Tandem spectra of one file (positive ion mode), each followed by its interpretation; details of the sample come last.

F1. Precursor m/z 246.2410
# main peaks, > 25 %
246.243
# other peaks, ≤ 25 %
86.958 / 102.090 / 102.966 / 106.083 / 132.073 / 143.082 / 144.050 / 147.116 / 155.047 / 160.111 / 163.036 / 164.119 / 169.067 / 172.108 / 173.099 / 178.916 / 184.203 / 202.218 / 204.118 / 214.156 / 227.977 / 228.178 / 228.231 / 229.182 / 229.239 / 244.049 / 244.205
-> Tentative composition C14H32NO2+. Retention 4.5 min.

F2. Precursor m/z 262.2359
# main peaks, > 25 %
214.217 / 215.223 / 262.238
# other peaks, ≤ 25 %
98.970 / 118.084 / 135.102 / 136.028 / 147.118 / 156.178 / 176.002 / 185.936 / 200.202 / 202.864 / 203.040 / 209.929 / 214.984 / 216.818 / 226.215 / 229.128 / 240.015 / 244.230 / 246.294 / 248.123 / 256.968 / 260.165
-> Low-mass fragments fit 118.084 C5H12NO2+. Candidate ion formulas, none certain: C14H32NO3+, score 0.26. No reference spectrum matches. Retention 4.7 min.

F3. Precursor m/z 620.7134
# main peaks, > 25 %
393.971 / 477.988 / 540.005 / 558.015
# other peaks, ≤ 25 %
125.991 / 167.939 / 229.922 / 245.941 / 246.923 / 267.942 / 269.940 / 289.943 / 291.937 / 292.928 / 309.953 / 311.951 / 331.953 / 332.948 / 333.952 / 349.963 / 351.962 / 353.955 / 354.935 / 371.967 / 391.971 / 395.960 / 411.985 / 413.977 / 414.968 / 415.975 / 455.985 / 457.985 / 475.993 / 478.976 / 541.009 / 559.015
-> Reads as inorganic or metal-containing ion. Retention 0.6 min.

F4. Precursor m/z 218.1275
# main peaks, > 25 %
119.059 [C7H7N2+] / 133.078 [C8H9N2+] / 146.088 / 159.093 [C10H11N2+] / 161.109 [C10H13N2+] / 173.110 / 190.135 [C11H16N3+]
# other peaks, ≤ 25 %
54.979 / 61.083 / 93.053 / 98.976 / 128.061 / 132.070 / 133.949 / 145.077 [C9H9N2+] / 157.073 / 158.084 / 160.096 / 161.071 [C9H9N2O+] / 162.112 / 162.140 / 169.194 / 170.081 / 174.117 / 185.115 / 187.098 / 188.922 / 190.161 / 191.145 / 201.100 [C12H13N2O+]
-> Tentative composition C12H16N3O+. Retention 1.0 min.

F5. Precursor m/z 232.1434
# main peaks, > 25 %
132.066 / 175.122 [C11H15N2+] / 187.124 [C12H15N2+] / 215.119 [C13H15N2O+]
# other peaks, ≤ 25 %
84.060 / 114.928 / 117.069 [C9H9+] / 123.048 / 131.062 [C8H7N2+] / 132.100 / 132.960 / 133.060 / 133.082 / 145.074 [C9H9N2+] / 155.971 / 159.089 / 163.023 / 169.833 / 172.098 / 173.107 [C11H13N2+] / 173.964 / 174.838 / 174.966 / 176.127 / 185.104 / 187.085 [C11H11N2O+] / 188.130 / 196.929 / 197.110 / 204.152 [C12H18N3+] / 205.153 / 216.123
-> Tentative composition C13H18N3O+. Retention 2.6 min.

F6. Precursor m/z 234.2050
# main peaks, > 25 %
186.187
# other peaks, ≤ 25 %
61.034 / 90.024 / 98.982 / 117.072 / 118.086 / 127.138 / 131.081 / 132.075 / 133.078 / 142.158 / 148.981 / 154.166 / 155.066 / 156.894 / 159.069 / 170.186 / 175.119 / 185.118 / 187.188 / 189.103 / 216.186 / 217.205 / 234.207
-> Low-mass fragments fit 142.158 C9H20N+, 118.086 C5H12NO2+. Candidate ion formulas, none certain: C12H28NO3+, score 0.10. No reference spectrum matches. Retention 3.8 min.

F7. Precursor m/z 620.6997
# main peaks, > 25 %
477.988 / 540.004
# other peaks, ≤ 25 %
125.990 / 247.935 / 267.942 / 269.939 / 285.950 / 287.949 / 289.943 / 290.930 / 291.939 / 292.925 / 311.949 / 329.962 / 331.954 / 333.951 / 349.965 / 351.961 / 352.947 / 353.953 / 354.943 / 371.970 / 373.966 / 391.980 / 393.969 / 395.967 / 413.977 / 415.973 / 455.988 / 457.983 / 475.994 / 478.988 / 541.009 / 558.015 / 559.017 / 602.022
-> Reads as inorganic or metal-containing ion. Retention 0.3 min.

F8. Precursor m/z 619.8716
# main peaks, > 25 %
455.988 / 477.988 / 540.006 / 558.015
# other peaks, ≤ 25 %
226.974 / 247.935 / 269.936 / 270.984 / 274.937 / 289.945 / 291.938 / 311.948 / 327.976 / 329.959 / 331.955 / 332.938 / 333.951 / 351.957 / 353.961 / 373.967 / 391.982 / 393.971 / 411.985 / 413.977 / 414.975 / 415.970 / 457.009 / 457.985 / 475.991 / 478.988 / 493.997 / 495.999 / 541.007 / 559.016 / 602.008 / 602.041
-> Reads as inorganic or metal-containing ion. Retention 4.4 min.

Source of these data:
MS platform: impact
Preparation in this study: Sea surface water extracted on C18 or carbon solid phase; aerosol collected as sea spray; injections of 5-20 uL; reversed-phase LC on Bruker maXis Impact QTOF.
Study design: Marine sea surface water and sea spray aerosol samples were collected over a period of weeks in a mesocosm-type study (CAICE). Surface water was extracted on C18 or carbon (CARB) solid-phase filters and compared with aerosol samples by LC-MS.
Extract: carbon solid-phase filter
Method: injection 20 uL
Material: sea surface water
Title: CAICE CARB C18 Aerosol Headspace Samples Maxis Impact LCMS Runs
